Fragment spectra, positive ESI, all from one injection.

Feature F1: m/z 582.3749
81.0902[10]
107.0814[16]
126.0644[10]
143.1637[10]
145.1158[10]
155.0114[16]
173.0193[29] (C3H10O6P+)
173.0639[10]
179.1785[14] (C13H23+)
184.0727[20] (C5H15NO4P+)
196.0383[10]
286.3029[10]
301.1895[10]
307.1592[10]
340.0345[10]
397.3684[100] (C25H49O3+)
398.3680[40]
410.3615[14] (C25H48NO3+)
435.8123[10]
477.3335[19] (C25H50O6P+)
580.4312[18]
580.5203[12]
Result: Tentatively the lipid LPS 22:0 (C28H56NO9P, [M+H]+). Estimated probability 0.63. Retention time: 9.2 min.

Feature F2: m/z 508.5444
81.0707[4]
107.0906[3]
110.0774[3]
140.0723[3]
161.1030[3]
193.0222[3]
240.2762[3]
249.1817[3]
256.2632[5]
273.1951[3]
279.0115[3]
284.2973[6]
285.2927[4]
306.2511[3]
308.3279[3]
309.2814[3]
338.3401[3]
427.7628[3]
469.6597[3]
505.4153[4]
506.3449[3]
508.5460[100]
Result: Ion formula probably C34H70NO+. Retention time: 10.3 min.

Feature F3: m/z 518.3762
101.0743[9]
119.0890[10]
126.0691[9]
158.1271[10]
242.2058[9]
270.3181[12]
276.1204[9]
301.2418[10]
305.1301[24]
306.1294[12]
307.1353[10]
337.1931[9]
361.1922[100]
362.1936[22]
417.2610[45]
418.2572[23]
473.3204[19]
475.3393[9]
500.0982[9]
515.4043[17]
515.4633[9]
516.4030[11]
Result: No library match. Formula: undetermined. Losses from the precursor: C2H7N to 473.3204. Retention time: 10.0 min.

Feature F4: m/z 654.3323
109.0992[11]
169.1636[12]
184.0775[13]
215.0178[14]
230.2424[11]
257.9997[13]
283.2736[13]
285.8085[16]
349.2671[16]
359.2787[11] (C20H39O5+)
409.2968[13]
435.8742[12]
522.6608[11]
524.3572[16]
525.1833[24] (C25H35O8P2+)
530.2773[11]
581.2407[96] (C29H43O8P2+)
582.2423[29]
582.3030[11]
637.3080[100] (C33H51O8P2+)
638.3080[20] (C33H52O8P2+•)
652.6507[11]
Result: Ion formula probably C33H54NO8P2+. The call may need more than this one scan. Estimated probability 0.64. Retention time: 8.8 min.
Possible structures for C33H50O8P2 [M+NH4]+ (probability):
CC(C)(C)c1ccc(OP2(=O)OCC3(CO2)COP(=O)(Oc2ccc(C(C)(C)C)cc2C(C)(C)C)OC3)c(C(C)(C)C)c1 0.30
not listed 0.70

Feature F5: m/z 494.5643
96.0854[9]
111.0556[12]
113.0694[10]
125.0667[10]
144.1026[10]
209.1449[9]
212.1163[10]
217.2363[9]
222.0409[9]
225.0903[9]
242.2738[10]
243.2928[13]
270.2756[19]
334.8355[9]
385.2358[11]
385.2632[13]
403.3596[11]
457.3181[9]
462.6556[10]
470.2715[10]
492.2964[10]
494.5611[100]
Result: Ion formula probably C34H72N+. This scan alone may not settle the call. Retention time: 9.0 min.

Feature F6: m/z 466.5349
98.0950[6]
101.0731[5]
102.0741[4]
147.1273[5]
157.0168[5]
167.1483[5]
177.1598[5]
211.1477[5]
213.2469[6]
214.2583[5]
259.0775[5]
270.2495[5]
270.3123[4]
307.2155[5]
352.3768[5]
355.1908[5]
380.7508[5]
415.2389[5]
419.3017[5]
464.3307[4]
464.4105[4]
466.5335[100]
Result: Ion formula probably C32H68N+. Retention time: 9.8 min.

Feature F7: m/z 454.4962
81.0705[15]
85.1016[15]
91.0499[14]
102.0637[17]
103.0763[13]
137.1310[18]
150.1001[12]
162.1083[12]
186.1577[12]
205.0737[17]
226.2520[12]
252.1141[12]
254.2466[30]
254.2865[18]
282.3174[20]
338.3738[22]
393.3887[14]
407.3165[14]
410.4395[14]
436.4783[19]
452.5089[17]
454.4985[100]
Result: Ion formula probably C30H64NO+. This scan alone may not settle the call. Some main peaks are unassigned, so the spectrum may be mixed. Retention time: 10.2 min.

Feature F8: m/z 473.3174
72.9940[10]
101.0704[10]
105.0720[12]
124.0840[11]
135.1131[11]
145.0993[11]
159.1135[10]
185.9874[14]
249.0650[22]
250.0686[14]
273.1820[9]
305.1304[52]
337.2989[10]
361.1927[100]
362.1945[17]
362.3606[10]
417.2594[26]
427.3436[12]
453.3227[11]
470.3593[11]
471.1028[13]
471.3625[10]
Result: The ion is C29H46O3P+. This scan alone may not settle the call. Retention time: 10.0 min.

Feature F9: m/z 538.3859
79.8866[9]
98.9830[8] (H4O4P+)
109.0994[7]
138.1358[7]
184.1755[7]
216.0643[8]
217.0651[10]
219.1742[7] (C15H23O+)
225.1321[8]
238.9962[8]
252.2663[7] (C17H34N+)
264.2663[8] (C18H34N+)
264.3058[8]
280.2647[7] (C18H34NO+)
282.2949[8]
366.3719[21] (C24H48NO+)
396.4472[9]
397.3672[100] (C25H49O3+)
398.3733[15]
399.4211[8] (C26H55O2+)
491.3178[9]
536.6083[7]
Result: Ion formula probably C27H57NO7P+. Class: Glycerophospholipids. Estimated probability 0.81. Retention time: 8.9 min.

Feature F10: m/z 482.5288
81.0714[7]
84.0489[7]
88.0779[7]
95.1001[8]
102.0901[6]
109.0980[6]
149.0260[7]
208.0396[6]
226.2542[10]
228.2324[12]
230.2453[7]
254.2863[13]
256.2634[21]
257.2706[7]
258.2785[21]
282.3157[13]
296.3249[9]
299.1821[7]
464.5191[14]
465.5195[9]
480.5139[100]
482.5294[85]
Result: Ion formula probably C32H68NO+. This scan alone may not settle the call. Retention time: 9.5 min.

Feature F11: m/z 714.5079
82.0725[9]
83.0858[9] (C6H11+)
97.0719[12]
109.1003[16] (C8H13+)
149.1376[9]
163.1455[10]
184.0745[74]
237.2232[17]
265.2762[9]
308.2988[18]
331.1756[10]
331.2081[12]
335.2680[15] (C18H40O3P+)
339.2768[10]
454.2937[15] (C21H45NO7P+)
549.4913[10]
573.4910[49] (C37H65O4+)
574.4933[19]
575.5047[70] (C37H67O4+)
576.5034[44]
577.5178[100] (C37H69O4+)
711.4313[14]
Result: Ion formula probably C39H73NO8P+. Class: Glycerophospholipids. Estimated probability 0.81. Retention time: 9.7 min.

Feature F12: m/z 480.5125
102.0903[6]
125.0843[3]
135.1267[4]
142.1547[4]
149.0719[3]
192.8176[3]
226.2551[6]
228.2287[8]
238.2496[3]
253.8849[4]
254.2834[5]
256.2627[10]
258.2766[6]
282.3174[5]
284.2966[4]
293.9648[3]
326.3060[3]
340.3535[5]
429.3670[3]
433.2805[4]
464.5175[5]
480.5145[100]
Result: Ion formula probably C32H66NO+. This scan alone may not settle the call. Retention time: 9.3 min.

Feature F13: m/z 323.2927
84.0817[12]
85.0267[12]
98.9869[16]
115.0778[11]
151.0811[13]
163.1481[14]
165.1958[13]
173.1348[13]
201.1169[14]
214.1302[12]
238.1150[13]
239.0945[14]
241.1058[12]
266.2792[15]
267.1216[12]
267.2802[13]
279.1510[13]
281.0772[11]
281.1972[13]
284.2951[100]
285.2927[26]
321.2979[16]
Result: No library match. Formula: undetermined. Low-mass fragments fit 163.1481 C12H19+, 84.0817 C5H10N+. Retention time: 10.2 min.

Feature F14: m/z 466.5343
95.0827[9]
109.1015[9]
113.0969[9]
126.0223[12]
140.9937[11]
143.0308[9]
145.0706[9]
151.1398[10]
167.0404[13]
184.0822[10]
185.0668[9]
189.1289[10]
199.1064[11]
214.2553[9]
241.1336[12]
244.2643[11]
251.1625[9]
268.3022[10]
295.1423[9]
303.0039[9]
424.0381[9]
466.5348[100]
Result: Ion formula probably C32H68N+. Retention time: 9.3 min.

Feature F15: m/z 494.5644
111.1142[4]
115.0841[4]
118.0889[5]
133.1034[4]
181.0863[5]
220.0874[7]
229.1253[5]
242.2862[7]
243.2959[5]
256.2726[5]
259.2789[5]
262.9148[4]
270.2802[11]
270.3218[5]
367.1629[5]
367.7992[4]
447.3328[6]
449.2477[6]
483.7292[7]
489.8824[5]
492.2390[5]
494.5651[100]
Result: Ion formula probably C34H72N+. This scan alone may not settle the call. Retention time: 9.5 min.

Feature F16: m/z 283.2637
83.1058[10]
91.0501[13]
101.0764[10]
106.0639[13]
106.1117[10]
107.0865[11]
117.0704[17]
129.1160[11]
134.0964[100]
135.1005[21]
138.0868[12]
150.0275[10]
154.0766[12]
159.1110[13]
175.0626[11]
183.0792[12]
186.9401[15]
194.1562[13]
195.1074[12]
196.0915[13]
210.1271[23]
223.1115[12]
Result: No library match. Formula: undetermined. Retention time: 8.9 min.

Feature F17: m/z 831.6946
104.1084[7]
123.1248[7]
124.9991[6]
177.1147[11]
184.0730[100] (C5H15NO4P+)
184.1028[6]
185.0775[12]
187.0868[7]
255.2268[6]
291.9749[7]
358.9254[7]
365.0938[6]
449.3152[6]
491.2560[6]
498.2772[6]
532.3724[6] (C28H55NO6P+)
568.4438[6]
627.5333[6]
653.2667[6]
688.6274[8]
827.6157[6]
831.6913[15] (C47H96N2O7P+ (precursor))
Result: Ion formula probably C47H96N2O7P+. Class: Glycerophospholipids. Estimated probability 0.74. Retention time: 9.7 min.

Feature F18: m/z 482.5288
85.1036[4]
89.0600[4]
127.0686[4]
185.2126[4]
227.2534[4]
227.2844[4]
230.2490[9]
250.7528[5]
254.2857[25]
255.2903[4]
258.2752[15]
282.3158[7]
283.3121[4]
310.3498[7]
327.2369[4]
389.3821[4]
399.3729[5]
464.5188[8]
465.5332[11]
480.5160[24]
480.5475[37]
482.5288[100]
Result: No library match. Formula: undetermined. Losses from the precursor: H2O to 464.5188. Low-mass fragments fit 89.0600 C4H9O2+. Retention time: 10.0 min.

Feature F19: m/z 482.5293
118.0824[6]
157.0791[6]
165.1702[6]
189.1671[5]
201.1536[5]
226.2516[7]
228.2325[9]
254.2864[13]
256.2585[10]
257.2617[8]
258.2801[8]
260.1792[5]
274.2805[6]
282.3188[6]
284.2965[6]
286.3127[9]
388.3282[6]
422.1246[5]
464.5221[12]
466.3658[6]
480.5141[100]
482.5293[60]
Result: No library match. Formula candidates: C32H68NO+ (score 0.78, explains 34%). Top candidate: [M+H]+ of C32H67NO. Under C32H68NO+: fragments: 284.2965 C18H38NO+, 258.2801 C16H36NO+, 228.2325 C14H30NO+, 226.2516 C15H32N+. Retention time: 9.1 min.

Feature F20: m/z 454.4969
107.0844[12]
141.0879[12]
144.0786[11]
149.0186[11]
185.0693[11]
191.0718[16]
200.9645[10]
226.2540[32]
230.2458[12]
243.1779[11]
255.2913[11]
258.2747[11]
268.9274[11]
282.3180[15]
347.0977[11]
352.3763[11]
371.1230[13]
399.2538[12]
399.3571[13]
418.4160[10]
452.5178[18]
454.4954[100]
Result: Ion formula probably C30H64NO+. This scan alone may not settle the call. Retention time: 9.6 min.

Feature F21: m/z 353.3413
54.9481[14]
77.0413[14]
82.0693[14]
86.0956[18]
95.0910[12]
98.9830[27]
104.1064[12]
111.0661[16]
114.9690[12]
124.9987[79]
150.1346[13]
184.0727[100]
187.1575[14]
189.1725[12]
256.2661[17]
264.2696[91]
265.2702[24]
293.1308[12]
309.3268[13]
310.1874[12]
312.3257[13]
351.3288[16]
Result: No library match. Formula: undetermined. Low-mass fragments fit 104.1064 C5H14NO+, 86.0956 C5H12N+. Retention time: 9.9 min.

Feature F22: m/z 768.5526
85.1019[19] (C6H13+)
109.0974[15]
124.0862[14]
135.1224[14]
146.9658[17]
146.9816[15]
158.1022[15]
184.0727[48] (C5H15NO4P+)
250.9107[15]
271.2472[15]
341.2166[22]
342.3028[18]
389.3043[16] (C25H41O3+)
433.3188[15]
489.2803[17] (C24H44NO7P+•)
511.3522[14] (C29H52O5P+)
625.5192[39]
626.5980[16]
627.5325[100] (C41H71O4+)
628.5290[22] (C40H70NO4+)
629.5554[15]
676.6760[14]
Result: Ion formula probably C43H79NO8P+. Class: Glycerophospholipids. Estimated probability 0.89. Retention time: 9.6 min.

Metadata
Acquired on: maXis
Sample metadata: run type: medium control
Project: Bicarbonate and Pseudomonas 3D
